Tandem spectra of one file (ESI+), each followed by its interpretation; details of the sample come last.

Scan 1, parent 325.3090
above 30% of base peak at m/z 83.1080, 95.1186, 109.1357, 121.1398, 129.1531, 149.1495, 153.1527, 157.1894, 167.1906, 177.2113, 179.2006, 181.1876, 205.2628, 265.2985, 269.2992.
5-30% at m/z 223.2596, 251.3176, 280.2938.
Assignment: Composition C21H41O2+; not identified further. A better scan would help confirm this. Much of the strong signal is not assigned to this ion. Eluted at 27.9 min.

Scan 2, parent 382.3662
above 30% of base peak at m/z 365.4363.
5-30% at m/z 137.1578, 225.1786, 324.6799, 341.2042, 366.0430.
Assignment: Tentative composition C24H48NO2+. Much of the strong signal is not assigned to this ion. Eluted at 28.7 min.

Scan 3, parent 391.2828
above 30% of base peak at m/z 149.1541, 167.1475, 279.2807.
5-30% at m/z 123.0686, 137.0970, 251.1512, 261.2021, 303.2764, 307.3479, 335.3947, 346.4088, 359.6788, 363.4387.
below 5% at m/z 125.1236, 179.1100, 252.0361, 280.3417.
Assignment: Composition C24H39O4+; not identified further. A better scan would help confirm this. Much of the strong signal is not assigned to this ion. Eluted at 27.3 min.

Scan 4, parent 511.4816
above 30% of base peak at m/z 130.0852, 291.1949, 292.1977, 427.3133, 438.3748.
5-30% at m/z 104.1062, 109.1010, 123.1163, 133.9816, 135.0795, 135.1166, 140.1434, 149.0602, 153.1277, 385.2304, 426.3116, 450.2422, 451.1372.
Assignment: Small ions: 153.1277 C10H17O+, 140.1434 C9H18N+, 135.1166 C10H15+, 123.1163 C9H15+, 109.1010 C8H13+, 104.1062 C5H14NO+. No confident formula. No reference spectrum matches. Eluted at 28.9 min.

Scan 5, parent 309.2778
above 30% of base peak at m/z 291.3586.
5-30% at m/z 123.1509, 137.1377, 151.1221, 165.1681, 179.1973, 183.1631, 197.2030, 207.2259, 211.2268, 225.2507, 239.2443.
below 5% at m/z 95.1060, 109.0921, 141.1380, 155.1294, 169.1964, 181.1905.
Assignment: Composition C20H37O2+; not identified further. A better scan would help confirm this. Much of the strong signal is not assigned to this ion. Eluted at 27.6 min.

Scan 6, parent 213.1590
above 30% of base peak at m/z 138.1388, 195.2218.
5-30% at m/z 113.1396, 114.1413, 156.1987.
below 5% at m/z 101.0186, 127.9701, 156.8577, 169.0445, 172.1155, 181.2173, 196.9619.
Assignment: Composition C11H21N2O2+; not identified further. A better scan would help confirm this. Much of the strong signal is not assigned to this ion. Eluted at 28.0 min.

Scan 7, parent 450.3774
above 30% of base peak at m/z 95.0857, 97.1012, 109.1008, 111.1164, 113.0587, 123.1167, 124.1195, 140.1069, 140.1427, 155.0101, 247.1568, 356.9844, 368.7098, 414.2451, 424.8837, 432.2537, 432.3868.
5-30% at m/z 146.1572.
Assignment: Small ions: 140.1427 C9H18N+, 140.1069 C8H14NO+, 123.1167 C9H15+, 111.1164 C8H15+, 109.1008 C8H13+, 97.1012 C7H13+, 95.0857 C7H11+. No confident formula. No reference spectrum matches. Eluted at 27.1 min.

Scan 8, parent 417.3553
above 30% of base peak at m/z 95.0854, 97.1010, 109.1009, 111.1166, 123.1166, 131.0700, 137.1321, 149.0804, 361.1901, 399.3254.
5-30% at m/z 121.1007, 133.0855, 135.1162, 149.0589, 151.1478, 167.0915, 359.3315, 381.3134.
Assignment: Tentative formulas, best first: C24H49O5+ (score 0.64, explains 81%). The first would be C24H48O5 as [M+H]+. If C24H49O5+: peaks explained: 167.0915 C6H15O5+, 151.1478 C11H19+, 149.0804 C6H13O4+, 137.1321 C10H17+, 135.1162 C10H15+, 131.0700 C6H11O3+, 123.1166 C9H15+, 121.1007 C9H13+, 111.1166 C8H15+, 109.1009 C8H13+, 97.1010 C7H13+, 95.0854 C7H11+. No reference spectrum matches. Eluted at 28.6 min.

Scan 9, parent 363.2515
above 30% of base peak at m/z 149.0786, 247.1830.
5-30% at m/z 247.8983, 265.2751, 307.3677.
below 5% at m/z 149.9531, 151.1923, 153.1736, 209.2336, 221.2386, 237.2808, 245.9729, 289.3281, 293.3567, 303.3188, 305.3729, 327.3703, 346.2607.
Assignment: Composition C22H35O4+; not identified further. A better scan would help confirm this. Much of the strong signal is not assigned to this ion. Eluted at 28.8 min.

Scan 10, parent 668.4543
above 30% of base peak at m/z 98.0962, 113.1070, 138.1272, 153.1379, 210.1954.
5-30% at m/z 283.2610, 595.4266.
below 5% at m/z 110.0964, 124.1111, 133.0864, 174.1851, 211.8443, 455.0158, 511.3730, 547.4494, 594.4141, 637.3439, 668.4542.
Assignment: Small ions: 153.1379 C9H17N2+, 138.1272 C9H16N+, 113.1070 C6H13N2+, 98.0962 C6H12N+. No confident formula. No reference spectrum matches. Eluted at 28.2 min.

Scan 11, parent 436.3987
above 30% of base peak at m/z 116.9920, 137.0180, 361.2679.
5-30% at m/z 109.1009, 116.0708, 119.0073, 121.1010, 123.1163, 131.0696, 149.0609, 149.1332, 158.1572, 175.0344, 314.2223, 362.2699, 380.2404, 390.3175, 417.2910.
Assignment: Small ions: 123.1163 C9H15+, 121.1010 C9H13+, 116.0708 C5H10NO2+, 109.1009 C8H13+. No confident formula. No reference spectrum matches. Eluted at 27.8 min.

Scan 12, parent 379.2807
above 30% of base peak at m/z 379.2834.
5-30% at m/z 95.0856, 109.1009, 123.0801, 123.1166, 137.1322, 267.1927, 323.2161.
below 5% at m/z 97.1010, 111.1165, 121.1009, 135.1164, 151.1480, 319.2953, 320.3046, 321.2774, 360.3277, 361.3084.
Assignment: Small ions: 151.1480 C11H19+, 137.1322 C10H17+, 135.1164 C10H15+, 123.1166 C9H15+, 123.0801 C8H11O+, 121.1009 C9H13+, 111.1165 C8H15+, 109.1009 C8H13+, 97.1010 C7H13+, 95.0856 C7H11+. No confident formula. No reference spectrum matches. Eluted at 27.0 min.

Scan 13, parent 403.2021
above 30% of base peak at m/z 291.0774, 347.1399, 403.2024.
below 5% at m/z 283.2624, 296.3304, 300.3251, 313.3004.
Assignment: Tentative composition C23H32O4P+. Confidence 0.67. Eluted at 28.0 min.
Structure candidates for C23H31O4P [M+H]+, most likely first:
  Cc1cc2c(c(C(C)(C)C)c1)OP(=O)(O)Oc1c(cc(C)cc1C(C)(C)C)C2, p=46%
  none of these, p=54%
Annotated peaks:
  291.0774 = C15H16O4P+
  347.1399 = C19H24O4P+
  403.2024 = precursor

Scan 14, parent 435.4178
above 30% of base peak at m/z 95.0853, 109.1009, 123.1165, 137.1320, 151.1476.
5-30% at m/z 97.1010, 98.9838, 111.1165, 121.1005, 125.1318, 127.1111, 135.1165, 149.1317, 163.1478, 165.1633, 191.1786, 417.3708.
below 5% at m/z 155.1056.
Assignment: Tentative formulas, best first: C29H55O2+ (score 0.89, explains 92%). If C29H55O2+: main product ions: 191.1786 C14H23+, 165.1633 C12H21+, 163.1478 C12H19+, 155.1056 C9H15O2+, 151.1476 C11H19+, 149.1317 C11H17+, 137.1320 C10H17+, 135.1165 C10H15+, 127.1111 C8H15O+, 125.1318 C9H17+, 123.1165 C9H15+, 121.1005 C9H13+, 111.1165 C8H15+, 109.1009 C8H13+, 97.1010 C7H13+, 95.0853 C7H11+. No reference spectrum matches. Eluted at 28.7 min.

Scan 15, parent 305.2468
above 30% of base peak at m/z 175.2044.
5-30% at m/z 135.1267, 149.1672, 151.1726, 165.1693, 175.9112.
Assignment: Composition C20H33O2+; not identified further. A better scan would help confirm this. Eluted at 26.9 min.

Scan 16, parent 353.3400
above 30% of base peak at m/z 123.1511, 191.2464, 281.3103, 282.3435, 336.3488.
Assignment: Composition C23H45O2+; not identified further. A better scan would help confirm this. Much of the strong signal is not assigned to this ion. Eluted at 27.4 min.

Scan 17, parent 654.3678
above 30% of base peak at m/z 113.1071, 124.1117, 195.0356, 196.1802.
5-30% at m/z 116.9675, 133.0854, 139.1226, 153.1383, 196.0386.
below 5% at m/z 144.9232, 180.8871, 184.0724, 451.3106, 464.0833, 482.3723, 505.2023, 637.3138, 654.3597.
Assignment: Small ions: 153.1383 C9H17N2+, 139.1226 C8H15N2+, 124.1117 C8H14N+, 113.1071 C6H13N2+. Tentative formulas, best first: C31H52N5O10+ (score 0.09, explains 78%). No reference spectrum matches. Eluted at 28.1 min.

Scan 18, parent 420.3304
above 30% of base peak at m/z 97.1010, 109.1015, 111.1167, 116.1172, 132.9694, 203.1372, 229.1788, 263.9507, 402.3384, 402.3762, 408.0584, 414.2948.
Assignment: Tentative composition C22H46NO6+. Eluted at 28.7 min.

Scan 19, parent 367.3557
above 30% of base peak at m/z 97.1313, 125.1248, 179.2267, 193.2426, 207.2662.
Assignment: C24H47O2+; most likely C24H46O2 as [M+H]+. No structure assigned. Much of the strong signal is not assigned to this ion. Eluted at 28.7 min.

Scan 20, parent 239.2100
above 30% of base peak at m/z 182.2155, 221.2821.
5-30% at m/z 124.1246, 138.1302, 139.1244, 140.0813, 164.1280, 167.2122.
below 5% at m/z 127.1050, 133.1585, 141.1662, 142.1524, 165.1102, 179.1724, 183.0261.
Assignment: Composition C14H27N2O+; not identified further. A better scan would help confirm this. Much of the strong signal is not assigned to this ion. Eluted at 27.4 min.

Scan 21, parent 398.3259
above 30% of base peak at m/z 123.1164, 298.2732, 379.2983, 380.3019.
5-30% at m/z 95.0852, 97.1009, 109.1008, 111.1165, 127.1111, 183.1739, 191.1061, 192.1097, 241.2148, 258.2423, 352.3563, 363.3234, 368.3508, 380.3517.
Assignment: Small ions: 123.1164 C9H15+, 111.1165 C8H15+, 109.1008 C8H13+, 97.1009 C7H13+, 95.0852 C7H11+. No confident formula. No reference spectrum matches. Eluted at 27.9 min.

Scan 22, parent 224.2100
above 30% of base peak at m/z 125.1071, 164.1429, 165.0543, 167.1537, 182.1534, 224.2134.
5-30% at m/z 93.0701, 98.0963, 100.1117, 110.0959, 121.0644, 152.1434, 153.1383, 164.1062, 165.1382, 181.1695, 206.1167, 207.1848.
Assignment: Tentative composition C13H26N3+. A better scan would help confirm this. Confidence 0.67. Eluted at 29.1 min.
Annotated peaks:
  93.0701 = C7H9+
  98.0963 = C6H12N+
  100.1117 = C6H14N+
  110.0959 = C7H12N+
  125.1071 = C7H13N2+
  152.1434 = C10H18N+
  153.1383 = C9H17N2+
  164.1429 = C11H18N+
  165.1382 = C10H17N2+
  167.1537 = C10H19N2+
  181.1695 = C11H21N2+
  207.1848 = C13H23N2+
  224.2134 = precursor

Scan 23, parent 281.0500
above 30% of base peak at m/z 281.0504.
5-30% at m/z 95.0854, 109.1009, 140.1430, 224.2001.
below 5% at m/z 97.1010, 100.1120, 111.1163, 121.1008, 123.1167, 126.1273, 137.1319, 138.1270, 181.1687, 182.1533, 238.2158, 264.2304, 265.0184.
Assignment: No confident formula. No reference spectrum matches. Eluted at 29.1 min.

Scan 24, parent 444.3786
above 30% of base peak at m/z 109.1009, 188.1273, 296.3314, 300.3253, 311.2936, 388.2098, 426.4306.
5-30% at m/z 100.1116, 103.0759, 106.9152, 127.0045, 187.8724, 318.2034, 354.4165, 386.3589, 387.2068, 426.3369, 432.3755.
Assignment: Small ions: 109.1009 C8H13+, 100.1116 C6H14N+. No confident formula. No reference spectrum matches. Eluted at 29.0 min.

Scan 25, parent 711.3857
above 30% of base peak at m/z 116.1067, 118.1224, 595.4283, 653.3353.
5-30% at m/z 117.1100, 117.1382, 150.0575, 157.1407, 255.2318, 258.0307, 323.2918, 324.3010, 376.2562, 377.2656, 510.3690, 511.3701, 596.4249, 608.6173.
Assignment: Small ions: 118.1224 C6H16NO+, 117.1382 C6H17N2+, 116.1067 C6H14NO+. No confident formula. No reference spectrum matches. Eluted at 28.5 min.

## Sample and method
Species: Homo sapiens
Mass spectrometer: LTQ Orbitrap Velos
Study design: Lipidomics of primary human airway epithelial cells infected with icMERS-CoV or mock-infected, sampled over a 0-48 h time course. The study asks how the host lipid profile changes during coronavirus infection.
Preparation in this study: MPLEx chloroform/methanol extraction of cell monolayers; lipid (organic) phase analysed by LC-MS/MS on an LTQ Orbitrap Velos, positive mode, HSS T3 column.
Method: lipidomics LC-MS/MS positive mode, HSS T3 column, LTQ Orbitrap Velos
Treatment: icMERS-CoV infection
Time: 36 h
Material: primary human airway epithelial cells
Study: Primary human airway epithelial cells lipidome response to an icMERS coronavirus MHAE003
